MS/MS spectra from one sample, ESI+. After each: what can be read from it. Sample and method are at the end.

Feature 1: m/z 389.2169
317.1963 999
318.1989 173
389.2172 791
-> Best ion formula, uncertain: C17H34NaO8+. Eluted at 4.2 min.
Possible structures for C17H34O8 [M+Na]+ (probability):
CCCCOCCOCCOCCOCCOCCOCCC(=O)O: 37%
not listed: 63%

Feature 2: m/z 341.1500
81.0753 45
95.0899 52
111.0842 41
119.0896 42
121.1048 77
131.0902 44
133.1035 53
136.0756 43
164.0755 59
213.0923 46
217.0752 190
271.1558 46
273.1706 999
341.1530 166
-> The ion is C17H22N2NaO4+. Another ion of the same compound would help confirm this. Some main peaks are unassigned, so the spectrum may be mixed. Eluted at 4.2 min.

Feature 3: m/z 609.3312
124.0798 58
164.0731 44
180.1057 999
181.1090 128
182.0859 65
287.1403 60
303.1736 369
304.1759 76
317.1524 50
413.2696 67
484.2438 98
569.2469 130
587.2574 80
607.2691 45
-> C33H45N4O7+; most likely C33H44N4O7 as [M+H]+. No structure assigned. Eluted at 4.8 min.

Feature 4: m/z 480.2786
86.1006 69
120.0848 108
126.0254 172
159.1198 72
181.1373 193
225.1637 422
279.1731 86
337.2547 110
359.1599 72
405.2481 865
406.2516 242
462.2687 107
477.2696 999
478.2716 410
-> The ion is C26H42NO5S+. A better scan would help confirm this. Eluted at 4.3 min.

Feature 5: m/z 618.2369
148.0075 706 C4H6NO3S+
393.2425 112
395.2578 543
396.2596 174
462.2693 143
484.2511 842
485.2525 255
502.2611 886
503.2650 308
520.2702 999 C26H43NNaO6S+ (H2O4S lost)
521.2724 307
522.2505 321 C25H41NNaO7S+ (CH4O3S lost)
536.2570 206
538.2777 223
-> [M+Na]+ of C26H45NO10S2; a weak lead is 3-Sulfocholyltaurine, CC(CCC(=O)NCCS(=O)(=O)O)C1CCC2C3C(O)CC4CC(OS(=O)(=O)O)CCC4(C)C3CC(O)C12C or something close to it. Likely class: Steroids and steroid derivatives. Eluted at 4.2 min.
Possible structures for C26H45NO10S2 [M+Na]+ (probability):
3-Sulfocholyltaurine, CC(CCC(=O)NCCS(=O)(=O)O)C1CCC2C3C(O)CC4CC(OS(=O)(=O)O)CCC4(C)C3CC(O)C12C: 13%
CC(CCC(=O)NCCS(=O)(=O)O)C1CCC2C3C(OS(=O)(=O)O)CC4CC(O)CCC4(C)C3CC(O)C12C: 9%
CC(CCC(=O)NCCS(=O)(=O)O)C1CCC2C3C(OS(=O)(=O)O)C(O)C4CC(O)CCC4(C)C3CCC12C: 7%
not listed: 71%

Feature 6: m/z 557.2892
144.1062 103
148.0080 750 C4H6NO3S+
192.1060 371 C8H18NO2S+
288.1948 132
305.1871 163
373.2019 268
396.1847 138 C18H31NNaO5S+
428.2110 99
432.2779 102
498.2160 221 C22H37NNaO8S+ (C3H9N lost)
536.2375 135
554.2469 999
555.2512 443
557.2897 778 precursor
-> C25H46N2NaO8S+; most likely C25H46N2O8S as [M+Na]+. No structure assigned. Another ion of the same compound would help confirm this. Eluted at 4.7 min.

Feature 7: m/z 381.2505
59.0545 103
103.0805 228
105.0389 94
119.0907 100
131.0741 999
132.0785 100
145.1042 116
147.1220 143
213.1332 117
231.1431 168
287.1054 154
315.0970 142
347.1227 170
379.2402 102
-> Best ion formula, uncertain: C18H37O8+. Another ion of the same compound would help confirm this. Some main peaks are unassigned, so the spectrum may be mixed. Eluted at 4.5 min.

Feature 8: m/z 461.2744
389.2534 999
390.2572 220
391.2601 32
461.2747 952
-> C21H42NaO9+; most likely C21H42O9 as [M+Na]+. No structure assigned. Eluted at 4.8 min.
Possible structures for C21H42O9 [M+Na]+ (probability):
CC(O)COC(C)COC(C)COC(C)COC(C)COC(C)COCCC(=O)O: 24%
CC(O)COC(C)COC(C)COC(C)COC(C)COC(C)COC(C)C(=O)O (in silico): 11%
not listed: 65%

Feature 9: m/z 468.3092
86.1018 60
110.0754 516
120.0846 73
156.0808 999 C11H10N+
157.0840 92
157.1368 68
180.1060 303
244.1693 74
347.1595 57
385.0382 171
387.0414 80
422.3032 144 C23H40N3O4+ (CH2O2 lost)
466.2933 87
468.3091 697 precursor
-> C24H42N3O6+; most likely C24H41N3O6 as [M+H]+. No structure assigned. A better scan would help confirm this. Eluted at 4.4 min.

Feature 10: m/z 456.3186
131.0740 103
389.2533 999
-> C21H46NO9+; most likely C21H42O9 as [M+NH4]+. No structure assigned. A better scan would help confirm this. Eluted at 4.8 min.

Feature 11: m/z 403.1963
273.1671 95 C12H26NaO5+
331.1753 999
332.1772 118
345.1932 60
403.1961 848 precursor
-> C17H32NaO9+; most likely C17H32O9 as [M+Na]+. No structure assigned. Likely class: Carboxylic acids and derivatives. Eluted at 4.3 min.
Possible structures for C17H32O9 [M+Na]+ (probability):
C=CCOCCOCCOCCOCCOCCOCCOCC(=O)O: 21%
C=COCCOCCOCCOCCOCCOCCOCCC(=O)O: 13%
C=CC(=O)OCCOCCOCCOCCOCCOCCOCCO: 4%
not listed: 62%

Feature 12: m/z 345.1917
121.1070 155
126.0946 134
133.1028 119 C10H13+
145.1055 106
159.1209 101
161.1367 85
185.1416 80
215.1235 85
255.1170 132
269.1089 85
273.1307 119 C11H22NaO6+ (C4H8O lost)
273.1717 999
274.1718 80
345.1895 851 precursor
-> C15H30NaO7+; most likely C15H30O7 as [M+Na]+. No structure assigned. A better scan would help confirm this. Eluted at 4.6 min.
Possible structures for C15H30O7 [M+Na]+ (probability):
CC(O)COC(C)COC(C)COC(C)COCCC(=O)O: 16%
CC(O)COC(C)COC(C)COC(C)COC(C)C(=O)O (in silico): 9%
CCCCOCCOCCOCCOCCOCCC(=O)O: 5%
not listed: 70%

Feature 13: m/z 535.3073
85.0329 82
121.1057 62
126.0260 212
144.1062 84
148.0075 118 C4H6NO3S+
249.1880 213
374.2027 57 C18H32NO5S+
409.3084 85
410.2937 515
411.2971 160
463.2886 177 C22H43N2O6S+ (C3H4O2 lost)
484.2494 60
533.3484 123
535.3077 999 precursor
-> Best ion formula, uncertain: C25H47N2O8S+. Eluted at 4.7 min.
Possible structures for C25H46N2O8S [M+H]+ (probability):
C[N+](C)(C)CC(CC(=O)[O-])OC(=O)CCCCCCCC=CCCCCCC(=O)NCCS(=O)(=O)O (in silico): 22%
not listed: 78%

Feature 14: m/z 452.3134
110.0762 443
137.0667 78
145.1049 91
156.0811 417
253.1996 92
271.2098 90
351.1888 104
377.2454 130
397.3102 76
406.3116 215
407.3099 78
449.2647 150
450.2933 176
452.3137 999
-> Best ion formula, uncertain: C24H42N3O5+. Eluted at 4.6 min.

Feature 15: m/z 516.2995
126.0260 999
147.1200 91 C8H19S+
159.1209 200 C9H19S+
161.1358 177 C9H21S+
199.1524 103 C12H23S+
208.0663 165 C7H14NO4S+
213.1671 102
319.2457 201
337.2546 523
338.2602 120
355.2645 248 C24H35O2+
462.2690 550 C26H40NO4S+ (3 H2O lost)
463.2726 152
480.2801 215 C26H42NO5S+ (2 H2O lost)
-> The ion is C26H46NO7S+. Likely class: Steroids and steroid derivatives. Eluted at 4.3 min.

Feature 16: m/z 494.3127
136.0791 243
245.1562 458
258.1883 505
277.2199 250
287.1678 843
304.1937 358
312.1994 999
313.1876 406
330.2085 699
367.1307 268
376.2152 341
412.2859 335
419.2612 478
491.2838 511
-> Best ion formula, uncertain: C27H44NO7+. The call may need more than this one scan. Eluted at 4.7 min.

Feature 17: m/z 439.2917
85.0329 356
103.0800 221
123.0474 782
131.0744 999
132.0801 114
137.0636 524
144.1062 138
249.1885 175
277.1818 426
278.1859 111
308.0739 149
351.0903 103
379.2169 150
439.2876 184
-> Best ion formula, uncertain: C21H43O9+. Another ion of the same compound would help confirm this. Some main peaks are unassigned, so the spectrum may be mixed. Eluted at 4.8 min.

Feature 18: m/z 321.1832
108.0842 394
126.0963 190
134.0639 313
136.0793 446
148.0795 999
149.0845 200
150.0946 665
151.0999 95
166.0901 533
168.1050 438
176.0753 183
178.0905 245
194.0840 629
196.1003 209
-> Best ion formula, uncertain: C17H25N2O4+. The call may need more than this one scan. Some main peaks are unassigned, so the spectrum may be mixed. Eluted at 4.2 min.

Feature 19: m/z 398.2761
131.0740 141
331.2118 999 C17H31O6+ (CH9NO2 lost)
346.0884 74
396.2478 35
-> C18H40NO8+; most likely C18H36O8 as [M+NH4]+. No structure assigned. Another ion of the same compound would help confirm this. Eluted at 4.5 min.

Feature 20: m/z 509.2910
85.0321 144
126.0254 344
144.1051 135
180.1048 190
255.1742 172
259.1941 274
297.2114 226
330.1737 193 C16H28NO4S+
343.1685 174
383.2899 134 C21H39N2O4+
384.2784 839 C21H38NO5+
385.2804 229
507.3149 425
509.2924 999 precursor
-> C23H45N2O8S+; most likely C23H44N2O8S as [M+H]+. No structure assigned. Likely class: Fatty Acyls. A better scan would help confirm this. Eluted at 4.4 min.
Possible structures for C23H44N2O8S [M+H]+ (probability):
C[N+](C)(C)CC(CC(=O)[O-])OC(=O)CCCCCCCCCCCCC(=O)NCCS(=O)(=O)O (in silico): 18%
not listed: 82%

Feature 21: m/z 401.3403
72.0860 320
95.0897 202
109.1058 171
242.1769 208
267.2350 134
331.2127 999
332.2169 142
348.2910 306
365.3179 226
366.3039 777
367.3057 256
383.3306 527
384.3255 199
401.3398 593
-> C22H45N2O4+; most likely C22H44N2O4 as [M+H]+. No structure assigned. Eluted at 4.8 min.

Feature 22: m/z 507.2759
85.0326 78
126.0256 222
137.1001 57
144.1049 85
175.1517 69
185.1368 83 C11H21S+
203.1462 101
221.1567 245
381.2787 87
382.2611 449
383.2645 147
435.2579 270 C20H39N2O6S+ (C3H4O2 lost)
436.2618 68
507.2762 999 precursor
-> Best ion formula, uncertain: C23H43N2O8S+. Eluted at 4.2 min.

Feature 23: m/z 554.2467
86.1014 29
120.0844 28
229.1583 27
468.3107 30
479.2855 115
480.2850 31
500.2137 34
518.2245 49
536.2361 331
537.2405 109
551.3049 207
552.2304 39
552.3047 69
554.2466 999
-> Mass differences fit H2O to 536.2361, 2 H2O to 518.2245, 3 H2O to 500.2137. Eluted at 4.3 min.

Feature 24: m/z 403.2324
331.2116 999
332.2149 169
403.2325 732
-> C18H36NaO8+; most likely C18H36O8 as [M+Na]+. No structure assigned. Eluted at 4.5 min.
Possible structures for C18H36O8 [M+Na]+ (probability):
CC(O)COC(C)COC(C)COC(C)COC(C)COCCC(=O)O: 30%
CCC(C)COCCOCCOCCOCCOCCOCCC(=O)O: 12%
CC(O)COC(C)COC(C)COC(C)COC(C)COC(C)C(=O)O (in silico): 3%
not listed: 55%

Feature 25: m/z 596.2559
126.0256 189
199.1515 68 C12H23S+
208.0672 145 C7H14NO4S+
209.1357 68
213.1672 71
227.1462 141
319.2451 158
337.2549 466
338.2583 131
462.2690 999
463.2721 318
464.2700 73
478.2633 66
480.2793 72
-> [M+H]+ of C26H45NO10S2; a weak lead is 3-Sulfocholyltaurine, CC(CCC(=O)NCCS(=O)(=O)O)C1CCC2C3C(O)CC4CC(OS(=O)(=O)O)CCC4(C)C3CC(O)C12C or something close to it. Likely class: Steroids and steroid derivatives. Eluted at 4.2 min.
Possible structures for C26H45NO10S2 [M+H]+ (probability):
3-Sulfocholyltaurine, CC(CCC(=O)NCCS(=O)(=O)O)C1CCC2C3C(O)CC4CC(OS(=O)(=O)O)CCC4(C)C3CC(O)C12C: 40%
CC(CCC(=O)NCCS(=O)(=O)O)C1CCC2C3C(OS(=O)(=O)O)CC4CC(O)CCC4(C)C3CC(O)C12C: 13%
CC(CCC(=O)NCCS(=O)(=O)O)C1CCC2C3C(OS(=O)(=O)O)C(O)C4CC(O)CCC4(C)C3CCC12C: 6%
not listed: 41%

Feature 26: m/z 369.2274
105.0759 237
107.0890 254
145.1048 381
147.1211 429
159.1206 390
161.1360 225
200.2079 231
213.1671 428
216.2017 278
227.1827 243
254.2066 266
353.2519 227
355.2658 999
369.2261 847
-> The ion is C18H34NaO6+. Another ion of the same compound would help confirm this. Some main peaks are unassigned, so the spectrum may be mixed. Eluted at 4.8 min.

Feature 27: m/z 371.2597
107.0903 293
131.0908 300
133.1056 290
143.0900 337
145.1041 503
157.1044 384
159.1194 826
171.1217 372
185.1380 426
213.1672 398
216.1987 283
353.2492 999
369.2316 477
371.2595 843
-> The ion is C24H35O3+. Some main peaks are unassigned, so the spectrum may be mixed. Eluted at 4.7 min.

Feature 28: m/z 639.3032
345.1469 999
346.1504 223
470.2314 107
471.2337 34
514.2191 33
522.2465 83
536.2368 77
537.2423 43 C28H33N4O7+
538.2371 115 C32H32N3O5+
539.2380 37
540.2314 44 C29H34NO9+ (C4H9N3 lost)
542.2533 155 C28H36N3O8+ (C5H7NO lost)
543.2565 40
639.3030 85 precursor
-> C33H43N4O9+; most likely C33H42N4O9 as [M+H]+. No structure assigned. Likely class: Tetrapyrroles and derivatives. A better scan would help confirm this. Eluted at 4.3 min.

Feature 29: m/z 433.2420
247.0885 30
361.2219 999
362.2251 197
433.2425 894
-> C19H38NaO9+; most likely C19H38O9 as [M+Na]+. No structure assigned. Likely class: Carboxylic acids and derivatives. Eluted at 4.3 min.
Possible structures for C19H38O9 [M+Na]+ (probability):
CCCCOCCOCCOCCOCCOCCOCCOCCC(=O)O: 23%
not listed: 77%

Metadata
Species: Mus musculus
MS platform: impact
Sample metadata: treatment: uninfected control; health: healthy; infection phase: post; extract: 50% methanol; method: LC-MS C18 positive ESI, maXis Impact; material: feces; latitude and longitude as deposited: 32.84 N, 117.26 W; time: day 14 post-infection
Keywords: Chagas, fecal, Trypanosoma cruzi
Repository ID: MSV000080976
